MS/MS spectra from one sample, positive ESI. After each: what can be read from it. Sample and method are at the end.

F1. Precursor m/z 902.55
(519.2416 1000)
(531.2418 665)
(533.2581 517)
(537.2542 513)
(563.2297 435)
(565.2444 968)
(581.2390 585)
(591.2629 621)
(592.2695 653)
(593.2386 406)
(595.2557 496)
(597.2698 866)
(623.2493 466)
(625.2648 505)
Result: Tentative composition C55H73N4O7+. The selected precursor is its M+1 isotope peak. Confidence 0.64. Retention 9.9 min.

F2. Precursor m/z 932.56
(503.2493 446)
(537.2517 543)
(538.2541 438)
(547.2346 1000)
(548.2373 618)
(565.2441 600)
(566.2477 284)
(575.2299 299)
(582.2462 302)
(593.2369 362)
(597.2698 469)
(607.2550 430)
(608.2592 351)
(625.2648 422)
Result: Unknown. Retention 9.9 min.

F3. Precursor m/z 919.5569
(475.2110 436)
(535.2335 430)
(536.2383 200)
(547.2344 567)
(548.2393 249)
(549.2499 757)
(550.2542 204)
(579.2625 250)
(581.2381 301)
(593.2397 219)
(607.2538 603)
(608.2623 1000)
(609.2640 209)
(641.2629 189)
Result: No annotation. Retention 9.9 min.

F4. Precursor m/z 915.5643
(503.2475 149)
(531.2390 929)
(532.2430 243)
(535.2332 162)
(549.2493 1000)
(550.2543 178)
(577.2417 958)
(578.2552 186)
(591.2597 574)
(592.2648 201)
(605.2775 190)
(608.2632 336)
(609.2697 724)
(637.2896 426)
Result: Not annotated. Retention 9.8 min.

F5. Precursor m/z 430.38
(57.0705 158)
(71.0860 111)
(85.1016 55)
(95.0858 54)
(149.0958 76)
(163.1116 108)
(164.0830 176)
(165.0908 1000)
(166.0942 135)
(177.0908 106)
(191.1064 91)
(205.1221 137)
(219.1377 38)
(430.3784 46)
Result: Low-mass fragments fit 163.1116 C11H15O+, 95.0858 C7H11+, 85.1016 C6H13+, 71.0860 C5H11+, 57.0705 C4H9+. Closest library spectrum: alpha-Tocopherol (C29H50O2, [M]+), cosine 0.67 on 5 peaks; too weak to name it. Retention 9.8 min.

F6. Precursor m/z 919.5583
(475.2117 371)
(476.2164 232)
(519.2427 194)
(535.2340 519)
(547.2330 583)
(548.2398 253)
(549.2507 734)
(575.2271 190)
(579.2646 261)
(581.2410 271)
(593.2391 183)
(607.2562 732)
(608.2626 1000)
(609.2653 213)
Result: No annotation. Retention 9.8 min.

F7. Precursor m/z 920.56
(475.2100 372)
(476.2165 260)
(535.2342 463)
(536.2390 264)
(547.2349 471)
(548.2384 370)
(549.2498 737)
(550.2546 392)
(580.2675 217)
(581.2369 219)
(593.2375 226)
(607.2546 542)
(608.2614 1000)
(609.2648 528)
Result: C55H75N4O8+; most likely C55H74N4O8 as [M+H]+. No structure assigned. The selected precursor is its M+1 isotope peak. Confidence 0.75. Retention 9.8 min.

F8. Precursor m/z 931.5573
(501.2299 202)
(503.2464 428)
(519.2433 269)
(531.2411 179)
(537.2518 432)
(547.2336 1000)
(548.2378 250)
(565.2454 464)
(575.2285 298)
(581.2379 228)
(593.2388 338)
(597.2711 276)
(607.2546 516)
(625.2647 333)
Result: Unassigned. Retention 9.8 min.

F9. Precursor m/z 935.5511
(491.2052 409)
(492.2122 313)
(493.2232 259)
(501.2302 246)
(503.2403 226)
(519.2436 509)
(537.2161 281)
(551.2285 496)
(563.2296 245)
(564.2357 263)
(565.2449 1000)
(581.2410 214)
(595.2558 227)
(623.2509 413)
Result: No annotation. Retention 9.8 min.

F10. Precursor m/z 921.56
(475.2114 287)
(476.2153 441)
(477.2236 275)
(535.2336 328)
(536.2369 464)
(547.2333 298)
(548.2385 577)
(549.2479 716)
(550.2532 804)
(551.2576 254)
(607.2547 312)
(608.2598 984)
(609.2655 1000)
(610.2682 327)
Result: Tentative composition C55H75N4O8+. The selected precursor is its M+2 isotope peak. Confidence 0.54. Retention 9.9 min.

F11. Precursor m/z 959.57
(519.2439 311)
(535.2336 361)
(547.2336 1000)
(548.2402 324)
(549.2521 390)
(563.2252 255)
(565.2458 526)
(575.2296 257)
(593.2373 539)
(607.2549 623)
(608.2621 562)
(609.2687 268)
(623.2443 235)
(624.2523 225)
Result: Unassigned. Retention 9.8 min.

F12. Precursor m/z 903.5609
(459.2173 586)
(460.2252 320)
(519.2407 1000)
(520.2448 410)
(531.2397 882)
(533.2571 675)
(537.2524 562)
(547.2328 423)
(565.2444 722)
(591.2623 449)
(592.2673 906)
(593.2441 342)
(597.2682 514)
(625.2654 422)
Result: Unknown. Retention 9.8 min.

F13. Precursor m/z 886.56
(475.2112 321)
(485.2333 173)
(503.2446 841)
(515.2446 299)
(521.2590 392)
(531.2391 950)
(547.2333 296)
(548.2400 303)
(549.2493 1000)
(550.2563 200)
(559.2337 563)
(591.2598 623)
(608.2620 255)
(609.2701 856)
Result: Tentative composition C55H73N4O6+. Class: Tetrapyrroles and derivatives. The selected precursor is its M+1 isotope peak. Confidence 0.76. Retention 9.8 min.

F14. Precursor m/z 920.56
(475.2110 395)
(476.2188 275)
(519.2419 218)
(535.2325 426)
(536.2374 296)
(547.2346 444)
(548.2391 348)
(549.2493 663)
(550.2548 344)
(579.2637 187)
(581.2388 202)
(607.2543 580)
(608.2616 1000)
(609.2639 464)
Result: C55H75N4O8+; most likely C55H74N4O8 as [M+H]+. No structure assigned. The selected precursor is its M+1 isotope peak. Confidence 0.75. Retention 9.8 min.

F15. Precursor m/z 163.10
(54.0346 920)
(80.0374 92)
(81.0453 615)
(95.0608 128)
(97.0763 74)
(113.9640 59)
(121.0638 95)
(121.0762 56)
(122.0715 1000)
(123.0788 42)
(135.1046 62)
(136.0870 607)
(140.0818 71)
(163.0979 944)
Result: Low-mass fragments fit 122.0715 C6H8N3+, 95.0608 C5H7N2+, 81.0453 C4H5N2+. Retention 9.8 min.

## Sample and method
Source: Euphorbiaceae
MS platform: Q-Exactive Plus
Preparation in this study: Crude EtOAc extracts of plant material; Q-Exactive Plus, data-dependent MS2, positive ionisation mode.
Material: plant crude extract
Setting: New Caledonia
Extract: ethyl acetate
Method: Q-Exactive Plus, ddMS2, positive mode
Data set: New Caledonian Euphorbiaceae part1
Tags: euphorbiaceae, new-caledonia
